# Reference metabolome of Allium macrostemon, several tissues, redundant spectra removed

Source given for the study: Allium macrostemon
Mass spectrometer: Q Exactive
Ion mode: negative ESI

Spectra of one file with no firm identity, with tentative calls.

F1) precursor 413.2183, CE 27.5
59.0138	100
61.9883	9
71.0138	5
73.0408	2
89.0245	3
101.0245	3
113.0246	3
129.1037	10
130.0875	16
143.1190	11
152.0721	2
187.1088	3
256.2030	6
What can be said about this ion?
Fragments with one fitting formula: 143.1190 C7H15N2O-, 130.0875 C6H12NO2-, 129.1037 C6H13N2O-, 59.0138 C2H3O2-.

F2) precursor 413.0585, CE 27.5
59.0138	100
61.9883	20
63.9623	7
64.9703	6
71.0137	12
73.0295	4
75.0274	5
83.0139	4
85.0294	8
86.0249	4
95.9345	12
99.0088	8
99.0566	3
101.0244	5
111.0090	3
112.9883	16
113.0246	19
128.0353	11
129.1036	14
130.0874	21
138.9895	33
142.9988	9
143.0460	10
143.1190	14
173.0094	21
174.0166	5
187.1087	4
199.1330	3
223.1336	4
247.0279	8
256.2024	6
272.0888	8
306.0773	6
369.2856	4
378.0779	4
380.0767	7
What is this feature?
Fragments with one fitting formula: 173.0094 C6H5O6-, 143.1190 C7H15N2O-, 143.0460 C5H7N2O3-, 142.9988 C5H3O5-, 130.0874 C6H12NO2-, 129.1036 C6H13N2O-, 128.0353 C5H6NO3-, 113.0246 C5H5O3-, 101.0244 C4H5O3-, 99.0088 C4H3O3-, 85.0294 C4H5O2-, 71.0137 C3H3O2-, 59.0138 C2H3O2-. Commonly read as 113.0246 (hexuronic acid or hexose fragment), though other structures fit.

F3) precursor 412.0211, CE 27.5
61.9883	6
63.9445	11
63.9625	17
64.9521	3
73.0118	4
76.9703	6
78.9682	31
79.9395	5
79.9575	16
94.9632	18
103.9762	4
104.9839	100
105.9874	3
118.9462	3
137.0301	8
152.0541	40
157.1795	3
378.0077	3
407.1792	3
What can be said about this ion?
Reads as inorganic or metal-containing ion.
